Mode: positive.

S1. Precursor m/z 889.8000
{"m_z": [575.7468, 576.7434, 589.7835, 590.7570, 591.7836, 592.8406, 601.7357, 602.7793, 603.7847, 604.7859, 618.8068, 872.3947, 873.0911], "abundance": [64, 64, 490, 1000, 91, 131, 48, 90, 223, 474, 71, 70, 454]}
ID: Ion formula C56H106NO6+; adduct and structure open. What was isolated is the M+1 isotope of that ion. tR 4264 s.

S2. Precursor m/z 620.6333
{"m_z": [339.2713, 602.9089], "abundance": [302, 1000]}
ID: Best ion formula, uncertain: C41H82NO2+. A better scan would help confirm this. tR 4264 s.

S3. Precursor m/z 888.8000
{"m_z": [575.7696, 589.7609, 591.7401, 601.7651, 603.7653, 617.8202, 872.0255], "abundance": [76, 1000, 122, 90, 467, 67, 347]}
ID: Best ion formula, uncertain: C56H106NO6+. tR 4264 s.

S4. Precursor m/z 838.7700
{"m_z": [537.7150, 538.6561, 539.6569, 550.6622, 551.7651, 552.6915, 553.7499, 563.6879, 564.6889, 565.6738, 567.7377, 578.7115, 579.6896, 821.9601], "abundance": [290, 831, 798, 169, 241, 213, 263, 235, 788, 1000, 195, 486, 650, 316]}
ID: Best ion formula, uncertain: C52H102NO6+. What was isolated is the M+2 isotope of that ion. tR 4265 s.

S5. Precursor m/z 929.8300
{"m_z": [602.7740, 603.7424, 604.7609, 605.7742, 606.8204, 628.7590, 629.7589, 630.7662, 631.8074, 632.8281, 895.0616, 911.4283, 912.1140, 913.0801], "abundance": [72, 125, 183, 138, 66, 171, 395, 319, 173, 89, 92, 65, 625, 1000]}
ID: Best ion formula, uncertain: C58H109N2O6+. Another ion of the same compound would help confirm this. tR 4266 s.

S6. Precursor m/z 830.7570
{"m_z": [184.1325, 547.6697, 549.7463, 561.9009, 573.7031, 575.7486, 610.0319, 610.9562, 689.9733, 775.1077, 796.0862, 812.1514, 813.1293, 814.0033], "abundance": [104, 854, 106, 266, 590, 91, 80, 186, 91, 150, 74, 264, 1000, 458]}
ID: Best ion formula, uncertain: C53H100NO5+. A better scan would help confirm this. tR 4267 s.

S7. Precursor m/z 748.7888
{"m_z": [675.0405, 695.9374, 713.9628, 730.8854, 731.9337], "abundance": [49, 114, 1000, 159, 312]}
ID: Best ion formula, uncertain: C50H102NO2+. A better scan would help confirm this. Some main peaks are unassigned, so the spectrum may be mixed. tR 4268 s.

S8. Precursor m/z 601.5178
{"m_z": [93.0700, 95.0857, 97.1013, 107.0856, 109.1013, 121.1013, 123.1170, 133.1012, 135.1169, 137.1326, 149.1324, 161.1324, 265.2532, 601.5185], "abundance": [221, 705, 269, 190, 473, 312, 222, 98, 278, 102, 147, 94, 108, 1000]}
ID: Ion C39H69O4+, likely [M+H-H2O]+ of C39H70O5; structure open. Confidence 0.84. tR 4271 s.
Annotated peaks: 601.5185 = precursor; 265.2532 = C18H33O+; 161.1324 = C12H17+; 149.1324 = C11H17+; 137.1326 = C10H17+; 135.1169 = C10H15+; 133.1012 = C10H13+; 123.1170 = C9H15+; 121.1013 = C9H13+; 109.1013 = C8H13+; 107.0856 = C8H11+; 97.1013 = C7H13+; 95.0857 = C7H11+; 93.0700 = C7H9+

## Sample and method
Source: Homo sapiens
MS platform: LTQ Orbitrap Velos
Treatment: icMERS-CoV infection
Method: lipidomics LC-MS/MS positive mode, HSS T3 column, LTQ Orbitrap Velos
Time: 36 h
Material: primary human airway epithelial cells
Title: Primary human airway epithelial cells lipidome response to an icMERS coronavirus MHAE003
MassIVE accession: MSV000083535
